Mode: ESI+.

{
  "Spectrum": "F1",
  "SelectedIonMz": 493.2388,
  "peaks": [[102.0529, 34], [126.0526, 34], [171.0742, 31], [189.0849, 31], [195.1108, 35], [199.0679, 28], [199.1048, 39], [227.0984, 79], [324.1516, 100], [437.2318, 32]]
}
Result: Unassigned. Elutes at 3.1 min.

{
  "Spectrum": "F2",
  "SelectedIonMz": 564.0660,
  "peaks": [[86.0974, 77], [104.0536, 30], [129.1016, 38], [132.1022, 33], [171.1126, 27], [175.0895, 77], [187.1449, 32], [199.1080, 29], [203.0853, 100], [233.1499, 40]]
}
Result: Fragments with one fitting formula: 132.1022 C6H14NO2+. Elutes at 3.4 min.

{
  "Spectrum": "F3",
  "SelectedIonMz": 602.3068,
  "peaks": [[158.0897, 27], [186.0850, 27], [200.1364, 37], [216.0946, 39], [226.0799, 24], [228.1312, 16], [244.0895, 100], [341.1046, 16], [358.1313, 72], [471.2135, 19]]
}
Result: Unassigned. Elutes at 3.1 min.

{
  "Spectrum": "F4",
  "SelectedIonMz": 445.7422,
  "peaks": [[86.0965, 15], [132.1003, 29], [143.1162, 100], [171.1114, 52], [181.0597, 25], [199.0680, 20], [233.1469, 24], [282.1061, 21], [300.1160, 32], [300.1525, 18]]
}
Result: Fragments with one fitting formula: 86.0965 C5H12N+. Elutes at 3.2 min.

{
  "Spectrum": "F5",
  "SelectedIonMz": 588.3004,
  "peaks": [[166.0854, 29, "C9H12NO2+"], [169.1326, 94, "C9H17N2O+"], [181.0960, 18, "C9H13N2O2+"], [197.1273, 72, "C10H17N2O2+"], [209.0911, 24, "C10H13N2O3+"], [263.1375, 100, "C14H19N2O3+"], [264.1404, 18], [326.1694, 59, "C15H24N3O5+"], [327.1731, 11], [588.2999, 23, "C29H42N5O8+ (precursor)"]]
}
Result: Likely CC(C)C(NC(=O)C1CCCN1)C(=O)NC(CCC(=O)O)C(=O)N1CCCC1C(=O)NC(Cc1ccccc1)C(=O)O or a close isomer (C29H41N5O8, [M+H]+). Class: Polypeptides. (p = 0.80). Elutes at 3.3 min.
Ranked candidates for C29H41N5O8 [M+H]+: CC(C)C(NC(=O)C1CCCN1)C(=O)NC(CCC(=O)O)C(=O)N1CCCC1C(=O)NC(Cc1ccccc1)C(=O)O 0.80 | other 0.20

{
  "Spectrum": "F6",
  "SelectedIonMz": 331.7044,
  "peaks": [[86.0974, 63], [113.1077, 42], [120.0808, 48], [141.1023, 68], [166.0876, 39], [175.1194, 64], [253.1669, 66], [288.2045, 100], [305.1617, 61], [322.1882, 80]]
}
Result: Fragments with one fitting formula: 120.0808 C8H10N+, 113.1077 C6H13N2+. Elutes at 3.5 min.

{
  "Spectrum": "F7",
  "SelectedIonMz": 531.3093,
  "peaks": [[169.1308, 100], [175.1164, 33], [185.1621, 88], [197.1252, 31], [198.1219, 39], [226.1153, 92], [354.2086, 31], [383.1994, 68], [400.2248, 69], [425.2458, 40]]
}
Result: Unknown. Elutes at 3.2 min.

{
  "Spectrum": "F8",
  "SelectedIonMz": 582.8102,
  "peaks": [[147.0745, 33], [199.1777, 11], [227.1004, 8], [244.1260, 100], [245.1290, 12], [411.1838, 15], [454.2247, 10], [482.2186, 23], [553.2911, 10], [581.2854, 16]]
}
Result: No annotation. Elutes at 3.2 min.

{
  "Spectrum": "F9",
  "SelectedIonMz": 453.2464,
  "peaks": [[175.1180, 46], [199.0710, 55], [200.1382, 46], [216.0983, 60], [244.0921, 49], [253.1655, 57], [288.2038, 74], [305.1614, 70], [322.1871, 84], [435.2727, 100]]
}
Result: Unassigned. Elutes at 3.6 min.

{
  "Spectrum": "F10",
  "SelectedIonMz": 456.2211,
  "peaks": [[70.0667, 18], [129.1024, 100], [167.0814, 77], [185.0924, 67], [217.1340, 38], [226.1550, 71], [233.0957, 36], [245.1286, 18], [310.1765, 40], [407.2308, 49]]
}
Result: Fragments with one fitting formula: 129.1024 C6H13N2O+. Elutes at 3.4 min.

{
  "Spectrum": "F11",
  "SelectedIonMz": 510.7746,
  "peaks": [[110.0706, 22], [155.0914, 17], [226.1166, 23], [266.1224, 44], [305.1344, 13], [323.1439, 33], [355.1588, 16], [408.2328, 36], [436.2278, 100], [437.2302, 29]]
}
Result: Fragments with one fitting formula: 110.0706 C5H8N3+. Elutes at 3.3 min.

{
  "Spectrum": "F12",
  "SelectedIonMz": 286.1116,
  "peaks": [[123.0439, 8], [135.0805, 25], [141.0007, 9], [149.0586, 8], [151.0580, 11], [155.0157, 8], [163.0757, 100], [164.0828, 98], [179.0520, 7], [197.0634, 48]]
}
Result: Fragments with one fitting formula: 135.0805 C9H11O+. Elutes at 3.4 min.

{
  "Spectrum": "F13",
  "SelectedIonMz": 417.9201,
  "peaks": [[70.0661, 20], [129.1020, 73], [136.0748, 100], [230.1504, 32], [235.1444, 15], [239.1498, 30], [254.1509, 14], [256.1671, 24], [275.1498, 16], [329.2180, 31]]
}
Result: Not annotated. Elutes at 3.6 min.

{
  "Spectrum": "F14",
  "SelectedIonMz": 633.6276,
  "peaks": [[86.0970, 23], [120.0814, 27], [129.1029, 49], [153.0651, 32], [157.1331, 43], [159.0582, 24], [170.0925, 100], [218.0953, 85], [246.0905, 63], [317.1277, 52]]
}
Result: Fragments with one fitting formula: 129.1029 C6H13N2O+, 120.0814 C8H10N+, 86.0970 C5H12N+. Elutes at 3.4 min.

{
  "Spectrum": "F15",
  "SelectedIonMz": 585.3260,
  "peaks": [[129.1012, 56, "C6H13N2O+"], [169.1307, 94], [212.1245, 57, "C6H18N3O5+"], [216.1190, 68], [226.1153, 100], [244.1261, 77, "C5H18N5O6+"], [263.1712, 57, "C10H23N4O4+"], [311.1925, 68, "C11H27N4O6+"], [383.1972, 78], [400.2247, 67]]
}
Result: Ion C26H45N6O9+, likely [M+H]+ of C26H44N6O9; structure open. This scan alone may not settle the call. (p = 0.70). Elutes at 3.1 min.
Ranked candidates for C26H44N6O9 [M+H]+: CCC(C)C(N)C(=O)N1CCCC1C(=O)NC(CCC(=O)O)C(=O)NC(C(=O)NC(CC(N)=O)C(=O)O)C(C)CC (in silico) 0.07 | CCC(C)C(N)C(=O)N1CCCC1C(=O)NC(CCC(=O)O)C(=O)NC(CC(C)C)C(=O)NC(CC(N)=O)C(=O)O (in silico) 0.03 | other 0.90

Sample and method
Species: Mus musculus
Mass spectrometer: impact
Method: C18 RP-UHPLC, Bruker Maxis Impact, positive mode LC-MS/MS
